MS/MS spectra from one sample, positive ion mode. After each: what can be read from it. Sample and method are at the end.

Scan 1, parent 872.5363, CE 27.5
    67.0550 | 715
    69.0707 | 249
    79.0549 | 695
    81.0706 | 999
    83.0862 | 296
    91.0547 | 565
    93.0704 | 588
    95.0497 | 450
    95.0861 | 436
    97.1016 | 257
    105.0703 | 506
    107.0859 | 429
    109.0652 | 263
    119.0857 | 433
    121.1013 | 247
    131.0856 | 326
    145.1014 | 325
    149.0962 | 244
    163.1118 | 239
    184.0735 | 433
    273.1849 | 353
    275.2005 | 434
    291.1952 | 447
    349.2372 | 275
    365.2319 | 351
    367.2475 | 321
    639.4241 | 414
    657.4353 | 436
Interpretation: Low-mass fragments fit 163.1118 C11H15O+, 149.0962 C10H13O+, 145.1014 C11H13+, 131.0856 C10H11+, 121.1013 C9H13+, 119.0857 C9H11+, 109.0652 C7H9O+, 107.0859 C8H11+, 105.0703 C8H9+, 97.1016 C7H13+, 95.0861 C7H11+, 95.0497 C6H7O+, 93.0704 C7H9+, 91.0547 C7H7+. Often a marker: 91.0547 (benzyl or tropylium); isomers are possible.

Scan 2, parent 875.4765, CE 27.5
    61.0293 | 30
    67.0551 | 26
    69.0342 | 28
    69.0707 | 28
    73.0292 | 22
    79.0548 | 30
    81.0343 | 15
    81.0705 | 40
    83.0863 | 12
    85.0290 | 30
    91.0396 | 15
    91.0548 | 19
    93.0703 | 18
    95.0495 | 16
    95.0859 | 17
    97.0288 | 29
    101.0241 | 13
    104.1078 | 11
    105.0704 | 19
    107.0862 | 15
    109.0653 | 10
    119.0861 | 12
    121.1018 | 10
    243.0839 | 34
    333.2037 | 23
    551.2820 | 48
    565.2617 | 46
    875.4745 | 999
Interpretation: Low-mass fragments fit 121.1018 C9H13+, 119.0861 C9H11+, 109.0653 C7H9O+, 107.0862 C8H11+, 105.0704 C8H9+, 97.0288 C5H5O2+, 95.0859 C7H11+, 95.0495 C6H7O+, 93.0703 C7H9+, 91.0548 C7H7+, 85.0290 C4H5O2+, 81.0705 C6H9+, 79.0548 C6H7+. Often a marker: 91.0548 (benzyl or tropylium); isomers are possible.

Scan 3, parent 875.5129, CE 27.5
    61.0292 | 39 (C2H5O2+)
    67.0552 | 52 (C5H7+)
    69.0343 | 28 (C4H5O+)
    69.0708 | 23 (C5H9+)
    71.0501 | 16 (C4H7O+)
    73.0293 | 35 (C3H5O2+)
    79.0550 | 37 (C6H7+)
    81.0345 | 22 (C5H5O+)
    81.0706 | 88 (C6H9+)
    85.0291 | 43 (C4H5O2+)
    91.0399 | 21 (C3H7O3+)
    91.0547 | 35 (C7H7+)
    93.0706 | 35 (C7H9+)
    95.0861 | 27 (C7H11+)
    97.0290 | 42 (C5H5O2+)
    105.0703 | 32 (C8H9+)
    107.0863 | 29 (C8H11+)
    109.0656 | 16 (C7H9O+)
    119.0863 | 15 (C9H11+)
    147.1172 | 19 (C11H15+)
    243.0841 | 35 (C9H16NaO6+)
    333.2038 | 31 (C18H30NaO4+)
    347.2195 | 36 (C19H32NaO4+)
    481.2058 | 37 (C22H34NaO10+)
    551.2836 | 74 (C27H44NaO10+)
    565.2993 | 78 (C28H46NaO10+)
    791.4236 | 16
    875.5126 | 999 (precursor)
Interpretation: Best ion formula, uncertain: C46H76NaO14+.

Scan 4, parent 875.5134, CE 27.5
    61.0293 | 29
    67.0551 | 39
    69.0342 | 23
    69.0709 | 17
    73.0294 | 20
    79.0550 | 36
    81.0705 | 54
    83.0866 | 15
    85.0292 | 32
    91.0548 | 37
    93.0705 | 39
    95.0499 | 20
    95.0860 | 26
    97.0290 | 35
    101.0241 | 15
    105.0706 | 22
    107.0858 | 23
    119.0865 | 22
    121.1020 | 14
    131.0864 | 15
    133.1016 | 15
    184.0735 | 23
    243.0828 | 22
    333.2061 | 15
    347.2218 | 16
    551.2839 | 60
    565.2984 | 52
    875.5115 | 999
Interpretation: Low-mass fragments fit 133.1016 C10H13+, 107.0858 C8H11+, 97.0290 C5H5O2+, 95.0860 C7H11+, 93.0705 C7H9+, 91.0548 C7H7+. Often a marker: 91.0548 (benzyl or tropylium); isomers are possible.

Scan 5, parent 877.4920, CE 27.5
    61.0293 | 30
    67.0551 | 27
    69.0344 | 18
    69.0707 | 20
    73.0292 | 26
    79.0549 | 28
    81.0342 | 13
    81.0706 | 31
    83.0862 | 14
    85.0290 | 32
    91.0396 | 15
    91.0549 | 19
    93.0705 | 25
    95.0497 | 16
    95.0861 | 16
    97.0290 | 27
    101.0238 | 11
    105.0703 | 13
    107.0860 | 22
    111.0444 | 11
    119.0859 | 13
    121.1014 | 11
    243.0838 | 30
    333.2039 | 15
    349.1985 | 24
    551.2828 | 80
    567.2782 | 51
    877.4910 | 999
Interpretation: Low-mass fragments fit 121.1014 C9H13+, 119.0859 C9H11+, 111.0444 C6H7O2+, 107.0860 C8H11+, 105.0703 C8H9+, 101.0238 C4H5O3+, 97.0290 C5H5O2+, 95.0861 C7H11+, 95.0497 C6H7O+, 93.0705 C7H9+, 91.0549 C7H7+, 91.0396 C3H7O3+, 85.0290 C4H5O2+. Often a marker: 91.0549 (benzyl or tropylium); isomers are possible.

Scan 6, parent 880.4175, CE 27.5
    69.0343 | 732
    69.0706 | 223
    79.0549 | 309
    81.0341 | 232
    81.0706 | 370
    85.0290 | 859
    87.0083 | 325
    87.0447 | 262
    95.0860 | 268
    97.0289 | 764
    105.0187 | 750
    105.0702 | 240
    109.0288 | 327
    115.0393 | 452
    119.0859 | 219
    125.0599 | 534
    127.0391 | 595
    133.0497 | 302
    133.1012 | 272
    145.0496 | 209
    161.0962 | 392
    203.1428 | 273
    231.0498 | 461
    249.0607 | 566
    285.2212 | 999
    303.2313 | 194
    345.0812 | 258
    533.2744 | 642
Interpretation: Low-mass fragments fit 145.0496 C6H9O4+, 133.1012 C10H13+, 133.0497 C5H9O4+, 127.0391 C6H7O3+, 125.0599 C7H9O2+, 119.0859 C9H11+, 115.0393 C5H7O3+, 109.0288 C6H5O2+, 105.0702 C8H9+, 105.0187 C3H5O4+, 97.0289 C5H5O2+, 95.0860 C7H11+, 87.0447 C4H7O2+, 85.0290 C4H5O2+, 81.0341 C5H5O+.

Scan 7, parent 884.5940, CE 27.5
    73.0655 | 46 (C4H9O+)
    87.0446 | 341 (C4H7O2+)
    89.0602 | 999 (C4H9O2+)
    91.0547 | 79 (C7H7+)
    93.0703 | 47 (C7H9+)
    105.0702 | 36
    107.0856 | 34
    118.0777 | 56
    119.0493 | 48 (C8H7O+)
    119.0857 | 75 (C9H11+)
    121.0650 | 210 (C8H9O+)
    131.0703 | 131 (C6H11O3+)
    133.0859 | 585 (C6H13O3+)
    135.0804 | 48 (C9H11O+)
    147.0804 | 137 (C10H11O+)
    149.0961 | 64 (C10H13O+)
    150.0673 | 50
    165.0910 | 60 (C10H13O2+)
    175.0966 | 93 (C8H15O4+)
    177.1122 | 255 (C8H17O4+)
    219.1226 | 40 (C10H19O5+)
    221.1382 | 66 (C10H21O5+)
    233.1899 | 198 (C16H25O+)
    259.2061 | 35
    277.2161 | 229 (C18H29O2+)
    321.2419 | 79 (C20H33O3+)
    867.5671 | 69 (C44H83O16+ (NH3 lost))
    884.5951 | 140 (precursor)
Interpretation: Tentatively CC(C)(C)CC(C)(C)c1ccc(OCCOCCOCCOCCOCCOCCOCCOCCOCCOCCOCCOCCOCCOCCOCCO)cc1 (C44H82O16, [M+NH4]+).
Ranked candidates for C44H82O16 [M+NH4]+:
  CC(C)(C)CC(C)(C)c1ccc(OCCOCCOCCOCCOCCOCCOCCOCCOCCOCCOCCOCCOCCOCCOCCO)cc1 (56%)
  something else (44%)

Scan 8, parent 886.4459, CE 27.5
    70.0659 | 999 (C4H8N+)
    74.0608 | 18
    86.0971 | 31
    115.0870 | 32
    126.0915 | 57 (C7H12NO+)
    130.0652 | 76 (C9H8N+)
    132.0809 | 51 (C9H10N+)
    136.0757 | 139 (C8H10NO+)
    138.1277 | 23
    144.0807 | 19
    153.1022 | 28
    158.0964 | 28
    159.0917 | 233 (C10H11N2+)
    170.0602 | 37
    181.0979 | 30
    183.1492 | 92 (C10H19N2O+)
    191.0816 | 22
    210.1234 | 22
    211.1438 | 46 (C11H19N2O2+)
    233.1284 | 243 (C13H17N2O2+)
    261.1236 | 98 (C14H17N2O3+)
    447.2032 | 38
    518.2404 | 50
    658.2990 | 51 (C34H40N7O7+)
    676.3096 | 48 (C34H42N7O8+)
    858.4509 | 33
    868.4346 | 180 (C45H58N9O9+ (H2O lost))
    886.4460 | 75 (precursor)
Interpretation: Best ion formula, uncertain: C45H60N9O10+.

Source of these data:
Organism listed for the study: Sagittaria trifolia
Acquired on: Q Exactive
Study: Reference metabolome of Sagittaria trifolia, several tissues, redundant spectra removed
